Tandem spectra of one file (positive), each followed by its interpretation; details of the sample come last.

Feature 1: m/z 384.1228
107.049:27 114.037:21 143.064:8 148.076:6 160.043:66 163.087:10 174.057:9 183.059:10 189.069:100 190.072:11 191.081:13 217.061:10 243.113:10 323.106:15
[M+H]+ of C16H21N3O6S; a weak lead is amoxicilloic acid, CC1(C)SC(C(NC(=O)C(N)c2ccc(O)cc2)C(=O)O)NC1C(=O)O or something close to it. RT = 25 s.
Peaks: 323.106 = C15H19N2O4S+ (CH3NO2 lost); 243.113 = C14H15N2O2+ (C2H7NO4S lost); 217.061 = C11H9N2O3+ (C5H13NO3S lost); 191.081 = C10H11N2O2+ (C6H11NO4S lost); 183.059 = C8H11N2OS+; 174.057 = C7H12NO2S+; 163.087 = C9H11N2O+; 160.043 = C6H10NO2S+; 148.076 = C9H10NO+; 143.064 = C6H11N2S+; 114.037 = C5H8NS+; 107.049 = C7H7O+
Candidates for C16H21N3O6S [M+H]+, with the chance of each: 0.59 amoxicilloic acid, CC1(C)SC(C(NC(=O)C(N)c2ccc(O)cc2)C(=O)O)NC1C(=O)O; 0.41 something else

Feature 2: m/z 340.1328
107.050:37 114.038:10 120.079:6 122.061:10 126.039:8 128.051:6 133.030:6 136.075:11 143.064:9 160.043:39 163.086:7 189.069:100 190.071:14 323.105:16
[M+H]+ of C15H21N3O4S; best candidate, uncertain: CC1(C)SC(CNC(=O)C(N)c2ccc(O)cc2)NC1C(=O)O. Likely class: Carboxylic acids and derivatives. RT = 27 s.
Peaks: 323.105 = C15H19N2O4S+ (NH3 lost); 189.069 = C7H13N2O2S+ (C8H9NO2 lost); 163.086 = C9H11N2O+ (C6H11NO3S lost); 160.043 = C6H10NO2S+ (C9H12N2O2 lost); 143.064 = C6H11N2S+ (C9H11NO4 lost); 136.075 = C8H10NO+; 133.030 = C8H5O2+; 128.051 = C9H6N+; 114.038 = C5H8NS+; 107.050 = C7H7O+
Candidates for C15H21N3O4S [M+H]+, with the chance of each: 0.60 CC1(C)SC(CNC(=O)C(N)c2ccc(O)cc2)NC1C(=O)O; 0.40 something else

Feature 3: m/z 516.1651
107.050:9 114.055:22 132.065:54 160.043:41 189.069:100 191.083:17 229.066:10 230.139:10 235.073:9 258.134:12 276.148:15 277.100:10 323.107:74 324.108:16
Low-mass fragments fit 132.065 C5H10NO3+, 114.055 C5H8NO2+, 107.050 C7H7O+. RT = 33 s

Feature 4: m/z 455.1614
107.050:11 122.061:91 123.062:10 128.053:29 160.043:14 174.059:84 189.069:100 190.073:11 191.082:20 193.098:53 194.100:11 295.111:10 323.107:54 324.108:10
Ion C19H27N4O7S+, likely [M+H]+ of C19H26N4O7S; structure open. Likely class: Carboxylic acids and derivatives. RT = 36 s.
Peaks: 323.107 = C15H19N2O4S+ (C4H8N2O3 lost); 295.111 = C14H19N2O3S+ (C5H8N2O4 lost); 193.098 = C10H13N2O2+; 191.082 = C10H11N2O2+; 174.059 = C7H12NO2S+; 160.043 = C6H10NO2S+; 128.053 = C6H10NS+; 122.061 = C7H8NO+; 107.050 = C7H7O+
Candidates for C19H26N4O7S [M+H]+, with the chance of each: 0.10 CC(N)C(=O)NC(C(=O)NC(C(=O)O)C1NC(C(=O)O)C(C)(C)S1)c1ccc(O)cc1 (in silico); 0.90 something else

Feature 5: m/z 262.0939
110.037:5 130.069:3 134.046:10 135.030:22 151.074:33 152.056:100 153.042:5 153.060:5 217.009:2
Ion C11H12N5O3+, likely [M+H]+ of C11H11N5O3; structure open. RT = 47 s.
Peaks: 153.042 = C5H5N4O2+ (C6H7NO lost); 152.056 = C5H6N5O+ (C6H6O2 lost); 135.030 = C5H3N4O+ (C6H9NO2 lost); 134.046 = C5H4N5+ (C6H8O3 lost)

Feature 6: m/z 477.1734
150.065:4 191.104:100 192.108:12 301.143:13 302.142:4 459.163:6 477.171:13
Losses from the precursor: C6H8O6 to 301.143. RT = 74 s

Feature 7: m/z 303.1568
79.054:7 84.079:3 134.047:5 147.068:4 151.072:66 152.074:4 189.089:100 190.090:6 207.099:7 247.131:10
Ion C14H19N6O2+, likely [M+H]+ of C14H18N6O2; structure open. Likely class: Nucleoside and nucleotide analogues. RT = 119 s.
Peaks: 207.099 = C8H11N6O+ (C6H8O lost); 189.089 = C8H9N6+ (C6H10O2 lost); 79.054 = C6H7+

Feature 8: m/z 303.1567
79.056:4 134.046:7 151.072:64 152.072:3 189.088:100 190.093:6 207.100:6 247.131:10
Ion C14H19N6O2+, likely [M+H]+ of C14H18N6O2; structure open. Likely class: Nucleoside and nucleotide analogues. RT = 121 s.
Peaks: 247.131 = C11H15N6O+ (C3H4O lost); 207.100 = C8H11N6O+ (C6H8O lost); 189.088 = C8H9N6+ (C6H10O2 lost); 134.046 = C5H4N5+ (C9H15NO2 lost)

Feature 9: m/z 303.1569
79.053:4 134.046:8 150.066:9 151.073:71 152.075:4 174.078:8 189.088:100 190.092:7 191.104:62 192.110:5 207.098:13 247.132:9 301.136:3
Ion C14H19N6O2+, likely [M+H]+ of C14H18N6O2; structure open. RT = 136 s.
Peaks: 207.098 = C8H11N6O+ (C6H8O lost); 191.104 = C8H11N6+ (C6H8O2 lost); 189.088 = C8H9N6+ (C6H10O2 lost); 174.078 = C8H8N5+ (C6H11NO2 lost); 150.066 = C7H8N3O+ (C7H11N3O lost); 134.046 = C5H4N5+ (C9H15NO2 lost); 79.053 = C6H7+
Candidates for C14H18N6O2 [M+H]+, with the chance of each: 0.27 Nc1nc(NC2CC2)c2ncn(C=C3CC3(CO)CO)c2n1; 0.05 Nc1nc(NC2CC2)c2c(n1)n(C1C=CC(CO)C1)c[n+]2[O-]; 0.03 C=CCNc1nc(N)nc2c1ncn2C=C1CC1(CO)CO; 0.65 something else

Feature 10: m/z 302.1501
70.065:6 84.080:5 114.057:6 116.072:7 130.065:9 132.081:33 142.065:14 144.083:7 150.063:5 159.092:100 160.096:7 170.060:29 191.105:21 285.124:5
[M+H]+ of C16H19N3O3; probably trp-pro, NC(Cc1c[nH]c2ccccc12)C(=O)N1CCCC1C(=O)O or a near isomer. Likely class: Carboxylic acids and derivatives. RT = 162 s.
Peaks: 285.124 = C16H17N2O3+ (NH3 lost); 170.060 = C11H8NO+ (C5H12N2O2 lost); 159.092 = C10H11N2+ (C6H9NO3 lost); 142.065 = C10H8N+ (C6H12N2O3 lost); 132.081 = C9H10N+ (C7H10N2O3 lost); 130.065 = C9H8N+ (C7H12N2O3 lost); 84.080 = C5H10N+; 70.065 = C4H8N+
Candidates for C16H19N3O3 [M+H]+, with the chance of each: 0.83 trp-pro, NC(Cc1c[nH]c2ccccc12)C(=O)N1CCCC1C(=O)O; 0.17 something else

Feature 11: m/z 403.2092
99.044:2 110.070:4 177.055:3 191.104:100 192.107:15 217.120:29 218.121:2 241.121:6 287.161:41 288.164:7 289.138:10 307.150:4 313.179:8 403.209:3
Ion C19H27N6O4+, likely [M+H]+ of C19H26N6O4; structure open. RT = 164 s.
Peaks: 403.209 = precursor; 313.179 = C16H21N6O+ (C3H6O3 lost); 287.161 = C14H19N6O+ (C5H8O3 lost)

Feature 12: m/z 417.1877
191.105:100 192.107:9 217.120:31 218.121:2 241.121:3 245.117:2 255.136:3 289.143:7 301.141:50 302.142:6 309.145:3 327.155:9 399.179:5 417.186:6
No annotation. RT = 165 s

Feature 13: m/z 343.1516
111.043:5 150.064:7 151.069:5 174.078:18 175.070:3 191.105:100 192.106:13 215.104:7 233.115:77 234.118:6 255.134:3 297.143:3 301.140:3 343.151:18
Ion C16H19N6O3+, likely [M+H]+ of C16H18N6O3; structure open. RT = 168 s.
Peaks: 343.151 = precursor; 233.115 = C10H13N6O+ (C6H6O2 lost); 215.104 = C10H11N6+ (C6H8O3 lost); 191.105 = C8H11N6+ (C8H8O3 lost); 174.078 = C8H8N5+ (C8H11NO3 lost); 111.043 = C6H7O2+
Candidates for C16H18N6O3 [M+H]+, with the chance of each: 0.18 CC(=O)Nc1nc(NC2CC2)c2ncn(C3C=CC(C(=O)O)C3)c2n1 (in silico); 0.82 something else

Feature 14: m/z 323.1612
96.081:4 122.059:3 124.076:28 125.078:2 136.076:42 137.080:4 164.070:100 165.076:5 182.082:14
Best ion formula, uncertain: C16H23N2O5+. RT = 186 s.
Peaks: 182.082 = C9H12NO3+ (C7H11NO2 lost); 164.070 = C9H10NO2+ (C7H13NO3 lost); 136.076 = C8H10NO+ (C8H13NO4 lost); 124.076 = C7H10NO+ (C9H13NO4 lost)

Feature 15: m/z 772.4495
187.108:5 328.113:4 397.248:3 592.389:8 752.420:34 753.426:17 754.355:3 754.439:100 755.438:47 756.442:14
Ion C39H66NO14+, likely [M+H]+ of C39H65NO14; structure open. RT = 199 s.
Peaks: 754.439 = C39H64NO13+ (H2O lost); 592.389 = C33H54NO8+ (C6H12O6 lost)

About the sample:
Organism: Homo sapiens
Acquired on: maXis
Preparation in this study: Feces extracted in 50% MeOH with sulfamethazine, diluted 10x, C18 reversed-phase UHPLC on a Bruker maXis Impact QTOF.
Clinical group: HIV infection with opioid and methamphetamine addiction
Extract: 50% methanol
Material: feces
Method: C18 RP-UHPLC, Bruker maXis Impact
Treatment: no buffer
Study: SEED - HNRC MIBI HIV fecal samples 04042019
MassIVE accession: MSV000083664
